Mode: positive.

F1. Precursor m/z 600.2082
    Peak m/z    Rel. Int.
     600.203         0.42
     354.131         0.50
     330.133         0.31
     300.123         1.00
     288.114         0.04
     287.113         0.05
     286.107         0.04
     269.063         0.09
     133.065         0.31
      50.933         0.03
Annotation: Formula candidates: C31H38NO7S2+ (score 0.20, explains 95%); C28H35NNaO12+ (score 0.13, explains 95%). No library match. Observed at 6.4 min.

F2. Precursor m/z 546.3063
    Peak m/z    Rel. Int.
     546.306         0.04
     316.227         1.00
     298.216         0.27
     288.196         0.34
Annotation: Formula candidates: C30H44NO8+ (score 0.77, explains 69%). Under C30H44NO8+: fragments: 316.227 C20H30NO2+, 298.216 C20H28NO+, 288.196 C18H26NO2+. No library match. Observed at 6.5 min.

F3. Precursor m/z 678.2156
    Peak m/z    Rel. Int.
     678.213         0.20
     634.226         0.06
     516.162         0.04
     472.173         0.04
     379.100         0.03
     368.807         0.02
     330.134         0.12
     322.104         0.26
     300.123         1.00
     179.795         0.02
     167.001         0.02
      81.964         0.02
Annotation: Formula candidates: C33H37NNaO13+ (score 0.21, explains 70%). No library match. Observed at 6.7 min.

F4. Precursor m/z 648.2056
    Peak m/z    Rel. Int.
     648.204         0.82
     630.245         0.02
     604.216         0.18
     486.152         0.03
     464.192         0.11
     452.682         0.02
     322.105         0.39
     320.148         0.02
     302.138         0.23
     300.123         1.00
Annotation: Precursor loses CO2 to 604.216. Formula candidates: C27H39NO15P+ (score 0.26, explains 86%); C32H35NNaO12+ (score 0.13, explains 86%). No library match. Observed at 6.7 min.

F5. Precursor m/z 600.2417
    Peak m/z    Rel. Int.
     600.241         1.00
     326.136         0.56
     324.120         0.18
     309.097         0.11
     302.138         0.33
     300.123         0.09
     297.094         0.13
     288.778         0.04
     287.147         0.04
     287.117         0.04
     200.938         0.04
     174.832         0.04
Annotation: Formula candidates: C29H39NNaO11+ (score 0.45, explains 84%). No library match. Observed at 6.8 min.

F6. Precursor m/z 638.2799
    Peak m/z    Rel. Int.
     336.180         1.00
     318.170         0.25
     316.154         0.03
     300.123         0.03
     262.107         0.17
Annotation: Formula candidates: C31H44NO13+ (score 0.63, explains 100%); C24H49NO16P+ (score 0.09, explains 100%). Top candidate: [M+NH4]+ of C31H40O13. Under C31H44NO13+: assigned ions: 336.180 C18H26NO5+, 318.170 C18H24NO4+, 262.107 C14H16NO4+. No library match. Observed at 6.9 min.

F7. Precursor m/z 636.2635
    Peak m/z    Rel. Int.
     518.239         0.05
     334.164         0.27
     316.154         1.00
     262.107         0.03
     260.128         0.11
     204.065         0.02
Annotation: Formula candidates: C31H42NO13+ (score 0.28, explains 100%); C29H43NNaO13+ (score 0.17, explains 100%). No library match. Observed at 6.9 min.

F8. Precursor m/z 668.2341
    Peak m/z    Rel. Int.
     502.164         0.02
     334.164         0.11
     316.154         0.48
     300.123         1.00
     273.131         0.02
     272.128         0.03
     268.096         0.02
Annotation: Formula candidates: C34H38NO13+ (score 0.51, explains 84%). Under C34H38NO13+: main product ions: 334.164 C18H24NO5+, 316.154 C18H22NO4+, 300.123 C17H18NO4+. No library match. Observed at 7.1 min.

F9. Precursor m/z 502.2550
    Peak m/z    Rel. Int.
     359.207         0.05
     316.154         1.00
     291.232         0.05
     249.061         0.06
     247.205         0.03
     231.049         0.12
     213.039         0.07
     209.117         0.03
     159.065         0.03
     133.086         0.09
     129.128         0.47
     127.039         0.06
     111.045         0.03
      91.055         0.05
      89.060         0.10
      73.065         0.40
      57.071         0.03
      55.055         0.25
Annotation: Small ions: 133.086 C6H13O3+, 129.128 C8H17O+, 127.039 C6H7O3+, 91.055 C7H7+, 89.060 C4H9O2+, 73.065 C4H9O+, 55.055 C4H7+. Formula candidates: C26H36N3O7+ (score 0.16, explains 94%). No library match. Observed at 7.2 min.

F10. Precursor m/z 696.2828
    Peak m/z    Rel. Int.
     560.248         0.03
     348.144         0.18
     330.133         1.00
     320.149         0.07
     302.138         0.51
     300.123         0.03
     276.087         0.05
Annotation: Formula candidates: C31H47NNaO15+ (score 0.15, explains 97%); C33H46NO15+ (score 0.08, explains 97%). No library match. Observed at 7.3 min.

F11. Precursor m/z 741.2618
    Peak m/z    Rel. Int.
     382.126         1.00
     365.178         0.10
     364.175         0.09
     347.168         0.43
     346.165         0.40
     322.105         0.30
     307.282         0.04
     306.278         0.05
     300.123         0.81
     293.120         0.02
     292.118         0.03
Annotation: Tentative composition C34H45O18+. This scan alone may not settle the call. Observed at 7.7 min.

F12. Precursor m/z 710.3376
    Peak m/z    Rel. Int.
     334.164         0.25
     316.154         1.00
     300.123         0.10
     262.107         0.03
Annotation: Formula candidates: C35H52NO14+ (score 0.48, explains 91%). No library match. Observed at 7.7 min.

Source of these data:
Organism or sample type: Ptelea trifoliata
MS platform: Orbitrap Fusion
Sample: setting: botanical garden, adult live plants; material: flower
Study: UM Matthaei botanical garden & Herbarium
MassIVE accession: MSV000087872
